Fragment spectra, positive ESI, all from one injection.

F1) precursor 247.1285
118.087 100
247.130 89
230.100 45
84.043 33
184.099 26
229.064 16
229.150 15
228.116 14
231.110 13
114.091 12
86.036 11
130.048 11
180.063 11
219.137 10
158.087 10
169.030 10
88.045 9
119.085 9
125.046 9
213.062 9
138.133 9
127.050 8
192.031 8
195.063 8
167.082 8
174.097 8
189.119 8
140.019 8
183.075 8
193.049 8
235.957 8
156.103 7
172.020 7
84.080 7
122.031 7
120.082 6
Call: C10H19N2O5+; most likely C10H18N2O5 as [M+H]+. No structure assigned. Retention time: 35 s.

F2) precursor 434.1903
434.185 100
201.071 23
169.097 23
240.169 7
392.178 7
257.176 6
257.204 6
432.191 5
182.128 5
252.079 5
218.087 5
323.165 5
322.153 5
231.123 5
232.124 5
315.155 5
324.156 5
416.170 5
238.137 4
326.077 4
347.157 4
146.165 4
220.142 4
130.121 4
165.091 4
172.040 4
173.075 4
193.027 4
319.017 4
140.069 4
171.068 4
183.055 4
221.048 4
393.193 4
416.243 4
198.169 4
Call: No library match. No formula scored well. Mass differences fit C2H2O to 392.178. Fragments with one fitting formula: 146.165 C7H20N3+. Retention time: 35 s.

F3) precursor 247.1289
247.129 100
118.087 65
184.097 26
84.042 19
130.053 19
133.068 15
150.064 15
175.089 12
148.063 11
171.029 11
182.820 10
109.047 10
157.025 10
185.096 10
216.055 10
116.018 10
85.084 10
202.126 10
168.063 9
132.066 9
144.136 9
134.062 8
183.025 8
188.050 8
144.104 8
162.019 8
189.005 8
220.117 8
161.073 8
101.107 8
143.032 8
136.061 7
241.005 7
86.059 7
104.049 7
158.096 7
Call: The ion is C10H19N2O5+. A better scan would help confirm this. Retention time: 36 s.

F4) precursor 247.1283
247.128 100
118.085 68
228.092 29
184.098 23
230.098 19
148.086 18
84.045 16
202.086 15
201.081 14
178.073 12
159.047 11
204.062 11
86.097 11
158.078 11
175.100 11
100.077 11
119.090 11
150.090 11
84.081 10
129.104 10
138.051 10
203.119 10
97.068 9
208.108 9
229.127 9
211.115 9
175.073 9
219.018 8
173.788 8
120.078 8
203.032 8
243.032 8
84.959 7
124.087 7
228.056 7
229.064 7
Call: Tentative composition C10H19N2O5+. Retention time: 37 s.

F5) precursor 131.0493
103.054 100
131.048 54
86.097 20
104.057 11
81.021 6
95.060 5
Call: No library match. No formula scored well. Mass differences fit CO to 103.054. Fragments with one fitting formula: 103.054 C8H7+. Retention time: 39 s.

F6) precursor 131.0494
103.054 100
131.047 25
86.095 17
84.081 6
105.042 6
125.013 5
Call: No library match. No formula scored well. Mass differences fit CO to 103.054. Fragments with one fitting formula: 103.054 C8H7+, 84.081 C5H10N+. Retention time: 40 s.

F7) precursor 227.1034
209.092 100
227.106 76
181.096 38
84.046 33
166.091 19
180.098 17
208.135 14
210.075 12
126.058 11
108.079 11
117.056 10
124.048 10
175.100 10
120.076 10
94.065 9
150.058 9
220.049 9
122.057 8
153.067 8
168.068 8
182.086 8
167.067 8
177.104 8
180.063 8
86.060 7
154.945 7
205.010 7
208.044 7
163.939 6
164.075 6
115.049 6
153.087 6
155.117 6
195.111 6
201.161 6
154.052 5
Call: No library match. No formula scored well. Mass differences fit H2O to 209.092. Fragments with one fitting formula: 94.065 C6H8N+, 86.060 C4H8NO+. Retention time: 40 s.

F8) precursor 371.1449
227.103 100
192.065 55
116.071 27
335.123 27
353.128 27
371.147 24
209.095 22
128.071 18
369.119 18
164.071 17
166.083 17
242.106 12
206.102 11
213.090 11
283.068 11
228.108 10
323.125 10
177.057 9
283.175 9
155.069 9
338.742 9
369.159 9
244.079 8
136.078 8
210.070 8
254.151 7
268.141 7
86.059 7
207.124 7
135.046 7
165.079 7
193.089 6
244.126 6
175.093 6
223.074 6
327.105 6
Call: The ion is C16H23N2O8+. A better scan would help confirm this. Confidence 0.96. Retention time: 41 s.
Peak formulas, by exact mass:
- 86.059: C4H8NO+
- 128.071: C6H10NO2+
- 155.069: C8H11O3+
- 192.065: C10H10NO3+
- 206.102: C8H16NO5+
- 207.124: C9H19O5+
- 209.095: C15H13O+
- 213.090: C14H13O2+
- 223.074: C15H11O2+
- 227.103: C10H15N2O4+
- 242.106: C14H14N2O2+•
- 283.068: C12H13NO7+•
- 323.125: C15H19N2O6+ loss of CH4O2
- 327.105: C15H19O8+ loss of CH4N2
- 335.123: C16H19N2O6+ loss of 2 H2O
- 371.147: C16H23N2O8+ (precursor)

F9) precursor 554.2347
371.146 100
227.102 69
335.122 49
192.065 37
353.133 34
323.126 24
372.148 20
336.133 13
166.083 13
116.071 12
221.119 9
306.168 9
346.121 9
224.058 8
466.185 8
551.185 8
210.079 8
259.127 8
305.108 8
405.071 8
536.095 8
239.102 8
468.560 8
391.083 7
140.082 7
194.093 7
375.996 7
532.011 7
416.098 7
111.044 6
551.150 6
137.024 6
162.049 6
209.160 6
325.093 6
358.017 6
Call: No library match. No formula scored well. Fragments with one fitting formula: 116.071 C5H10NO2+, 111.044 C6H7O2+. Retention time: 43 s.

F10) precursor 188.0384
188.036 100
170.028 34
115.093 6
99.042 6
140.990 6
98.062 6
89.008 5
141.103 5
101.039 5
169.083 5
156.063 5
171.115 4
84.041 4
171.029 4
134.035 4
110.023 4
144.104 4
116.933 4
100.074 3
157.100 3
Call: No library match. No formula scored well. Mass differences fit H2O to 170.028. Fragments with one fitting formula: 110.023 C5H4NO2+. Retention time: 44 s.

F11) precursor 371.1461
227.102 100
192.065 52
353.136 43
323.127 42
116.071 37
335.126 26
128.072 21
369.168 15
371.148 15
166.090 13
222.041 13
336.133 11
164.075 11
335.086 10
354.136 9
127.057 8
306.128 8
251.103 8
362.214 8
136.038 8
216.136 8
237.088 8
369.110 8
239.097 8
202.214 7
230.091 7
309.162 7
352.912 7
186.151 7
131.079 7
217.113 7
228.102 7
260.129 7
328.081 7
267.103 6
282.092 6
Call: Tentative composition C16H23N2O8+. A better scan would help confirm this. Confidence 0.89. Retention time: 44 s.
Peak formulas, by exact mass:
- 116.071: C5H10NO2+
- 136.038: C7H6NO2+
- 192.065: C10H10NO3+
- 222.041: C10H8NO5+
- 227.102: C10H15N2O4+
- 228.102: C14H14NO2+
- 237.088: C11H13N2O4+
- 251.103: C12H15N2O4+
- 260.129: C15H18NO3+
- 336.133: C16H20N2O6+•
- 371.148: C16H23N2O8+ (precursor)

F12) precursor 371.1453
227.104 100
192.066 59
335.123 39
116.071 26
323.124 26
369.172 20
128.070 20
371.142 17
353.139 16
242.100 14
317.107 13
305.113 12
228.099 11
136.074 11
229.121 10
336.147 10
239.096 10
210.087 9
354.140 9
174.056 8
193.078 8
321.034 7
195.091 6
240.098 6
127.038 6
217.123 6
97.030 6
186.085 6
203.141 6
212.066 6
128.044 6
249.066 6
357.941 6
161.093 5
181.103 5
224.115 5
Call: The ion is C16H23N2O8+. A better scan would help confirm this. Retention time: 44 s.

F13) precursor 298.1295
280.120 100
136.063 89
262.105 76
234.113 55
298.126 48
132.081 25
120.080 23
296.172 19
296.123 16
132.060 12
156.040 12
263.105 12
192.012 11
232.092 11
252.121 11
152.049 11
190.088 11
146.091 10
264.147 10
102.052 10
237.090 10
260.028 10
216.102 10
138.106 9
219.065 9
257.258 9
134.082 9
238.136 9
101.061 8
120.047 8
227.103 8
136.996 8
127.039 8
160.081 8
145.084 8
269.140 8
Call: Tentative composition C14H20NO6+. A better scan would help confirm this. Retention time: 45 s.

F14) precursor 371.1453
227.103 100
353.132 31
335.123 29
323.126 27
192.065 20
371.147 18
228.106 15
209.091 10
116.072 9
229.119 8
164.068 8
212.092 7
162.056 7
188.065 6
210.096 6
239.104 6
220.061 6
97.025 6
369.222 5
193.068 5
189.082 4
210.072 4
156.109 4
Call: The ion is C16H23N2O8+. A better scan would help confirm this. Confidence 0.92. Retention time: 45 s.
Peak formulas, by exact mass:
- 162.056: C9H8NO2+
- 192.065: C10H10NO3+
- 209.091: C10H13N2O3+
- 210.096: C7H16NO6+
- 212.092: C10H14NO4+
- 220.061: C11H10NO4+
- 227.103: C10H15N2O4+
- 229.119: C10H17N2O4+
- 335.123: C16H19N2O6+ loss of 2 H2O
- 353.132: C16H21N2O7+ loss of H2O
- 371.147: C16H23N2O8+ (precursor)

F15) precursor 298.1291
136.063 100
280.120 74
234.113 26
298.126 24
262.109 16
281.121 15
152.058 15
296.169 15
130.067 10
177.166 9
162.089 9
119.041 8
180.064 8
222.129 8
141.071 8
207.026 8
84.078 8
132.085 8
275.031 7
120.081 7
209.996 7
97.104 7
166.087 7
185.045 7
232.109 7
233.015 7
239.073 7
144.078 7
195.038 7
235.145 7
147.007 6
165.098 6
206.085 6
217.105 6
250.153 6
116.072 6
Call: Tentative composition C14H20NO6+. A better scan would help confirm this. Retention time: 45 s.

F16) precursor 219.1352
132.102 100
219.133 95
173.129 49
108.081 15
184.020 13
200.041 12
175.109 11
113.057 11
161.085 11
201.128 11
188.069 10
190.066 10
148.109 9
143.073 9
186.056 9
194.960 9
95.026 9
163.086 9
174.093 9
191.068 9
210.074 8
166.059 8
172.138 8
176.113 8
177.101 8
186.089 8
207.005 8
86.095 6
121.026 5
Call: C9H19N2O4+; most likely C9H18N2O4 as [M+H]+. No structure assigned. Retention time: 45 s.

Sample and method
Sample origin: Homo sapiens
Acquired on: maXis
Study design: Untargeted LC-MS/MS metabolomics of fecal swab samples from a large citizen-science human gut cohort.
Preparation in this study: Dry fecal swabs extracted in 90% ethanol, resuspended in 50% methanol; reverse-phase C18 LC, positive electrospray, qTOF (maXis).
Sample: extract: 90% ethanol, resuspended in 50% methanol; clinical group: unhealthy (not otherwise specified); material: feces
Study: AmericanGut3K dataset
